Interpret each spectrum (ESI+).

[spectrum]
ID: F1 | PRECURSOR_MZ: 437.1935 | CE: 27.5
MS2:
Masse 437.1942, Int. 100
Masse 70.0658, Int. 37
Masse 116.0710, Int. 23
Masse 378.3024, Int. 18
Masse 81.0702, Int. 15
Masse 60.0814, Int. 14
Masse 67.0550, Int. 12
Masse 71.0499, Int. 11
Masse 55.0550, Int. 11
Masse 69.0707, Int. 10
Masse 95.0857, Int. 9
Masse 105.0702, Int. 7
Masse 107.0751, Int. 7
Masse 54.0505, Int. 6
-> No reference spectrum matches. No formula scored well. By mass alone: 116.0710 C5H10NO2+, 105.0702 C8H9+, 95.0857 C7H11+, 81.0702 C6H9+, 70.0658 C4H8N+, 60.0814 C3H10N+. Possible markers: 70.0658 (proline immonium).

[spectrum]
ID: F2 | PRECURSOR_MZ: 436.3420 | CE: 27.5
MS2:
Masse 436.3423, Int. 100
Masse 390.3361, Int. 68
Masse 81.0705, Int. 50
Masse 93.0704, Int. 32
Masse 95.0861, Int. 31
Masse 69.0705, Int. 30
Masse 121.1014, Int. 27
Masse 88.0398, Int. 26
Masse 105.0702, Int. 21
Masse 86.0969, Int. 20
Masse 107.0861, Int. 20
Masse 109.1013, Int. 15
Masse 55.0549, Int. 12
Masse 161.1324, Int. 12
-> Likely formula C26H45NO4 ([M+H]+, ion C26H46NO4+).
Fragment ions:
55.0549: C4H7+
69.0705: C5H9+
81.0705: C6H9+
86.0969: C5H12N+
88.0398: C3H6NO2+
93.0704: C7H9+
95.0861: C7H11+
105.0702: C8H9+
107.0861: C8H11+
109.1013: C8H13+
121.1014: C9H13+
161.1324: C12H17+
436.3423: C26H46NO4+ (precursor)

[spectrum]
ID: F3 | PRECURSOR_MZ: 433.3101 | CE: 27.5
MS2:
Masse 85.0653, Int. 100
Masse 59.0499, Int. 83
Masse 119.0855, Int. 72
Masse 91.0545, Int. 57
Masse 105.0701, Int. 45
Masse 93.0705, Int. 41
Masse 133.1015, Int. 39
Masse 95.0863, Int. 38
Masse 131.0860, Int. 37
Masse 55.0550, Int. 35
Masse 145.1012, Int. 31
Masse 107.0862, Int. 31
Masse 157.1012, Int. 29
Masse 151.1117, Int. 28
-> Best ion formula, uncertain: C30H41O2+. Likely class: Prenol lipids.
Chance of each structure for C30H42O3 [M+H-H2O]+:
CC(C=CC=C(C)C=CC1=C(C)CC(O)CC1(C)C)=CC=CC=C(C)C=CC(=O)C(C)(C)O (0.06)
CC(C=CC=C(C)C=CC12OC1(C)CC(O)CC2(C)C)=CC=CC=C(C)C=CC=C(C)CO (in silico) (0.05)
none of these (0.89)
Fragment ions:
55.0550: C4H7+
59.0499: C3H7O+
85.0653: C5H9O+
91.0545: C7H7+
93.0705: C7H9+
95.0863: C7H11+
105.0701: C8H9+
107.0862: C8H11+
119.0855: C9H11+
131.0860: C10H11+
133.1015: C10H13+
145.1012: C11H13+
151.1117: C10H15O+
157.1012: C12H13+

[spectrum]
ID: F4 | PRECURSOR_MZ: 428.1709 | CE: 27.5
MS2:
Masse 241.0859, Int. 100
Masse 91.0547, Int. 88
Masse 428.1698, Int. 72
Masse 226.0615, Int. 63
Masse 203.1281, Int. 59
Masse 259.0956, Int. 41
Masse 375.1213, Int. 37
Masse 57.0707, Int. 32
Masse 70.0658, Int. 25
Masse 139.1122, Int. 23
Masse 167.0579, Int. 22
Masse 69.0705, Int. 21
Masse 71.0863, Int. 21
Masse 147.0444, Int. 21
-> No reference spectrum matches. No formula scored well. By mass alone: 139.1122 C9H15O+, 91.0547 C7H7+, 70.0658 C4H8N+, 69.0705 C5H9+. Possible markers: 91.0547 (benzyl or tropylium), 70.0658 (proline immonium).

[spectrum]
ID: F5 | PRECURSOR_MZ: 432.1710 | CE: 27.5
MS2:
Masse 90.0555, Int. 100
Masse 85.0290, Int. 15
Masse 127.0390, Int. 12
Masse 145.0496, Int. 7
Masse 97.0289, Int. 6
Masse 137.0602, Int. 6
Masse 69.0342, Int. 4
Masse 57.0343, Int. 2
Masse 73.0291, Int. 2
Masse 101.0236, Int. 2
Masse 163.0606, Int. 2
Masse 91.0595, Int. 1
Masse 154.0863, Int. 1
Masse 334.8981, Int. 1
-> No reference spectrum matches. Tentative formulas, best first: C15H30NO13+ (score 0.88, explains 80%). Assuming C15H30NO13+: assigned ions: 145.0496 C6H9O4+, 137.0602 C8H9O2+, 127.0390 C6H7O3+, 97.0289 C5H5O2+, 85.0290 C4H5O2+, 69.0342 C4H5O+.

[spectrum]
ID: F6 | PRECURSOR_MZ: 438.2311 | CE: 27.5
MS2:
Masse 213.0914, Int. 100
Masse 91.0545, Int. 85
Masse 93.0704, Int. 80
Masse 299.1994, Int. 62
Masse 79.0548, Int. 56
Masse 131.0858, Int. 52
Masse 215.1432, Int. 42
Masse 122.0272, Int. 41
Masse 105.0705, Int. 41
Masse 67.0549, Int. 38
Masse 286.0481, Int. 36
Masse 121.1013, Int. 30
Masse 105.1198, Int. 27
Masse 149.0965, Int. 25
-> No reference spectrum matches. Tentative formulas, best first: C23H36NO5S+ (score 0.54, explains 73%). If right, neutral C23H35NO5S, [M+H]+. Assuming C23H36NO5S+: fragment formulas: 215.1432 C15H19O+, 213.0914 C14H13O2+, 149.0965 C10H13O+, 131.0858 C10H11+, 122.0272 C3H8NO2S+, 121.1013 C9H13+, 105.0705 C8H9+, 93.0704 C7H9+, 91.0545 C7H7+, 79.0548 C6H7+, 67.0549 C5H7+.

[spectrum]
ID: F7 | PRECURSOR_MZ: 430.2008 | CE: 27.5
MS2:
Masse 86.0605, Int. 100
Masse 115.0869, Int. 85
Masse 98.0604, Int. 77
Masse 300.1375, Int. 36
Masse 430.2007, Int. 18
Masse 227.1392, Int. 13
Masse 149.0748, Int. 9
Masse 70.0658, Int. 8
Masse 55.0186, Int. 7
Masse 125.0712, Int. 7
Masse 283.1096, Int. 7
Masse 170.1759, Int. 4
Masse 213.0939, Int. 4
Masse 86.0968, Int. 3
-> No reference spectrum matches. Tentative formulas, best first: C19H32N3O6S+ (score 0.38, explains 92%). By mass alone: 125.0712 C6H9N2O+, 115.0869 C5H11N2O+, 98.0604 C5H8NO+, 86.0605 C4H8NO+, 70.0658 C4H8N+.

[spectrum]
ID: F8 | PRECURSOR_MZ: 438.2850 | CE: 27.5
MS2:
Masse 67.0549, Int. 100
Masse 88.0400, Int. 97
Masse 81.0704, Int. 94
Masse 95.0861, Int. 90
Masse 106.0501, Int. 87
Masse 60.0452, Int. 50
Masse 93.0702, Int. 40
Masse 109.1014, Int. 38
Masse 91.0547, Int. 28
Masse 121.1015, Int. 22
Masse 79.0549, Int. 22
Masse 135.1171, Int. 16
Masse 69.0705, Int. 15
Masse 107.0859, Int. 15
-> Likely formula C24H39NO6 ([M+H]+, ion C24H40NO6+).
Fragment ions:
60.0452: C2H6NO+
67.0549: C5H7+
69.0705: C5H9+
79.0549: C6H7+
81.0704: C6H9+
88.0400: C3H6NO2+
91.0547: C7H7+
93.0702: C7H9+
95.0861: C7H11+
106.0501: C3H8NO3+
107.0859: C8H11+
109.1014: C8H13+
121.1015: C9H13+
135.1171: C10H15+

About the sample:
Source given for the study: Marchantia polymorpha
MS platform: Q Exactive
Title: Reference metabolome of Marchantia polymorpha, several tissues, redundant spectra removed
